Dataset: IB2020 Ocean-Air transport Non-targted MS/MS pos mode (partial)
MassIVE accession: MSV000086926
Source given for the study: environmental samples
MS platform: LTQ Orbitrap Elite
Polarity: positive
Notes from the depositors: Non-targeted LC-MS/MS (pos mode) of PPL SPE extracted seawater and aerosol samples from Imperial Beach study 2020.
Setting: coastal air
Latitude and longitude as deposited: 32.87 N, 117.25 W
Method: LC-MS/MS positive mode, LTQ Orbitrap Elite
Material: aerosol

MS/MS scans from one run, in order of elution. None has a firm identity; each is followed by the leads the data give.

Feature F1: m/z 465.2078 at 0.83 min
303.154 / 1.00 "C13H23N2O6+"
465.206 / 0.16 "C19H33N2O11+ precursor"
235.108 / 0.14 "C12H15N2O3+"
98.059 / 0.07 "C5H8NO+"
250.106 / 0.06
285.143 / 0.05
116.070 / 0.05 "C5H10NO2+"
339.653 / 0.02
401.229 / 0.02
389.198 / 0.02
130.096 / 0.02
148.034 / 0.02
Assignment: Tentatively COC1=C(NC(CCC(N)=O)COC2OC(CO)C(O)C(O)C2O)CC(O)(CO)CC1=O or a related isomer (C19H32N2O11, [M+H]+).
Structure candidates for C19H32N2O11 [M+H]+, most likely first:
- COC1=C(NC(CCC(N)=O)COC2OC(CO)C(O)C(O)C2O)CC(O)(CO)CC1=O, p=0.38
- COC1=C(NC(CCC(N)=O)COC2C(CO)OC(O)C(O)C2O)CC(O)(CO)CC1=O, p=0.18
- COC1=C(NC(CO)CCC(N)=O)CC(CO)(OC2C(CO)OC(O)C(O)C2O)CC1=O, p=0.03
- other, p=0.41

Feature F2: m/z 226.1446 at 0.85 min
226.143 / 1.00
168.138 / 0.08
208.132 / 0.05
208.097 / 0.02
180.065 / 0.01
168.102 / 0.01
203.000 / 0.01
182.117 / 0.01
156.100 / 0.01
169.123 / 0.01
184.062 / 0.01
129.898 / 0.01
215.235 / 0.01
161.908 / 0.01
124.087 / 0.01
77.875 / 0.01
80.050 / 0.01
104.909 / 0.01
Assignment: By mass alone: 168.138 C10H18NO+. Formula: undetermined. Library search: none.

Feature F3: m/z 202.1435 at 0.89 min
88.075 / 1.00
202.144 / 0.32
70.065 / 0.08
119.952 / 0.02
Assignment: Tentative formulas, best first: C10H20NO3+ 0.95. Top candidate: [M+H]+ of C10H19NO3. Assuming C10H20NO3+: peaks explained: 88.075 C4H10NO+, 70.065 C4H8N+. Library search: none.
